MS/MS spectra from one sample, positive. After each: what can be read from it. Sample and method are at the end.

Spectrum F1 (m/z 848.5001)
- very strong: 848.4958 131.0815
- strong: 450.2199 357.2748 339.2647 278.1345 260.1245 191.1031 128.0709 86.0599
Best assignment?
Likely formula C38H69N7O14 ([M+H]+, ion C38H70N7O14+). tR 10.3 min.
Peak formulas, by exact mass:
- 848.4958: C38H70N7O14+ precursor
- 339.2647: C19H35N2O3+
- 278.1345: C10H20N3O6+
- 131.0815: C5H11N2O2+
- 128.0709: C6H10NO2+
- 86.0599: C4H8NO+
Possible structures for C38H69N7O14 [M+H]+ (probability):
- CCCCCCCCCCCC(O)CC(=O)NC(CCCN(O)C(C)=O)C(=O)NC(CCCN(O)C(C)=O)C(=O)NC(CO)C(=O)NC(CCCN(O)C(C)=O)C(=O)O (in silico) (0.20)
- other (0.80)

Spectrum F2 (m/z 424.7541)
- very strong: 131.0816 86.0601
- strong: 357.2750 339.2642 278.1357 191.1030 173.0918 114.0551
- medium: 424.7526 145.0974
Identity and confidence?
Low-mass fragments fit 173.0918 C7H13N2O3+, 145.0974 C6H13N2O2+, 131.0816 C5H11N2O2+, 114.0551 C5H8NO2+, 86.0601 C4H8NO+. No confident formula. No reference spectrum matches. tR 10.4 min.

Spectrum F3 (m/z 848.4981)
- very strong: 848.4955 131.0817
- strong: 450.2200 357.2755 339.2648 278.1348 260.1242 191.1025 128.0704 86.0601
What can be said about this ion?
Likely formula C38H69N7O14 ([M+H]+, ion C38H70N7O14+). tR 10.4 min.
Peak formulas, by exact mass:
- 848.4955: C38H70N7O14+ precursor
- 339.2648: C19H35N2O3+
- 191.1025: C7H15N2O4+
- 131.0817: C5H11N2O2+
- 128.0704: C6H10NO2+
- 86.0601: C4H8NO+
Possible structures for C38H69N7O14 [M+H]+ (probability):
- CCCCCCCCCCCC(O)CC(=O)NC(CCCN(O)C(C)=O)C(=O)NC(CCCN(O)C(C)=O)C(=O)NC(CO)C(=O)NC(CCCN(O)C(C)=O)C(=O)O (in silico) (0.20)
- other (0.80)

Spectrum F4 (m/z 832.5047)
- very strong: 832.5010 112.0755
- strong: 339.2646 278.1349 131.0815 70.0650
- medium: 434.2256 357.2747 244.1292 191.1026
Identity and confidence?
Tentatively CCCCCCCCCCCCCC(=O)NC(CCCN(O)C(C)=O)C(=O)NC(CCCN(O)C(C)=O)C(=O)NC(CO)C(=O)NC(CCCN(O)C(C)=O)C(=O)O or a related isomer (C38H69N7O13, [M+H]+). Likely class: Carboxylic acids and derivatives. tR 10.4 min.
Peak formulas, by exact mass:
- 832.5010: C38H70N7O13+ precursor
- 339.2646: C19H35N2O3+
- 244.1292: C10H18N3O4+
- 191.1026: C7H15N2O4+
- 131.0815: C5H11N2O2+
- 112.0755: C6H10NO+
- 70.0650: C4H8N+
Possible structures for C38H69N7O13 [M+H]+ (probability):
- CCCCCCCCCCCCCC(=O)NC(CCCN(O)C(C)=O)C(=O)NC(CCCN(O)C(C)=O)C(=O)NC(CO)C(=O)NC(CCCN(O)C(C)=O)C(=O)O (0.56)
- other (0.44)

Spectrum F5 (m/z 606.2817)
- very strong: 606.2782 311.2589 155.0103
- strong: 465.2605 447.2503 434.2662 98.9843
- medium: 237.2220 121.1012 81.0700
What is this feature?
Precursor loses C2H8NO4P to 465.2605. Low-mass fragments fit 121.1012 C9H13+, 81.0700 C6H9+. No confident formula. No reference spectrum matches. tR 10.4 min.

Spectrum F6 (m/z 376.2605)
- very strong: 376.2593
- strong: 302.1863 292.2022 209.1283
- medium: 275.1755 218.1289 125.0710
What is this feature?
Tentatively CC(C)(C)C(=O)Nc1cc(NC(=O)C(C)(C)C)cc(NC(=O)C(C)(C)C)c1 (C21H33N3O3, [M+H]+). Likely class: Benzene and substituted derivatives. tR 10.5 min.
Peak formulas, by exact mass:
- 376.2593: C21H34N3O3+ precursor
- 302.1863: C17H24N3O2+ (C4H10O lost)
- 292.2022: C16H26N3O2+ (C5H8O lost)
- 275.1755: C16H23N2O2+
- 218.1289: C12H16N3O+
- 209.1283: C11H17N2O2+
- 125.0710: C6H9N2O+
Possible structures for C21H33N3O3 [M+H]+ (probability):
- CC(C)(C)C(=O)Nc1cc(NC(=O)C(C)(C)C)cc(NC(=O)C(C)(C)C)c1 (0.68)
- other (0.32)

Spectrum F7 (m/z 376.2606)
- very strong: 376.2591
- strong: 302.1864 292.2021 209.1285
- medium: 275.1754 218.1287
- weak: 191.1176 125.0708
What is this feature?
Tentatively CC(C)(C)C(=O)Nc1cc(NC(=O)C(C)(C)C)cc(NC(=O)C(C)(C)C)c1 (C21H33N3O3, [M+H]+). tR 10.5 min.
Peak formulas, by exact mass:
- 376.2591: C21H34N3O3+ precursor
- 302.1864: C17H24N3O2+ (C4H10O lost)
- 292.2021: C16H26N3O2+ (C5H8O lost)
- 275.1754: C16H23N2O2+
- 218.1287: C12H16N3O+
- 209.1285: C11H17N2O2+
- 191.1176: C11H15N2O+
- 125.0708: C6H9N2O+
Possible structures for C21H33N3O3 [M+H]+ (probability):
- CC(C)(C)C(=O)Nc1cc(NC(=O)C(C)(C)C)cc(NC(=O)C(C)(C)C)c1 (0.69)
- other (0.31)

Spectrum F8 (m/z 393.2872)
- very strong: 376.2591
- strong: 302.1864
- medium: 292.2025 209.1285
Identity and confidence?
Tentatively CC(C)(C)C(=O)Nc1cc(NC(=O)C(C)(C)C)cc(NC(=O)C(C)(C)C)c1 (C21H33N3O3, [M+NH4]+). tR 10.5 min.
Peak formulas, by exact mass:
- 376.2591: C21H34N3O3+ (NH3 lost)
- 302.1864: C19H26O3+•
- 292.2025: C16H26N3O2+
- 209.1285: C11H17N2O2+
Possible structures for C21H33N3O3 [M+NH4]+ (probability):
- CC(C)(C)C(=O)Nc1cc(NC(=O)C(C)(C)C)cc(NC(=O)C(C)(C)C)c1 (0.65)
- N-[3,5-bis(2-methylbutanoylamino)phenyl]-2-methylbutanamide, CCC(C)C(=O)Nc1cc(NC(=O)C(C)CC)cc(NC(=O)C(C)CC)c1 (0.05)
- other (0.30)

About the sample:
Organism or sample type: Vibrio
Instrument: impact II
Extract: Lyophilized
Medium: agar
Strain: Of-T7-21
Title: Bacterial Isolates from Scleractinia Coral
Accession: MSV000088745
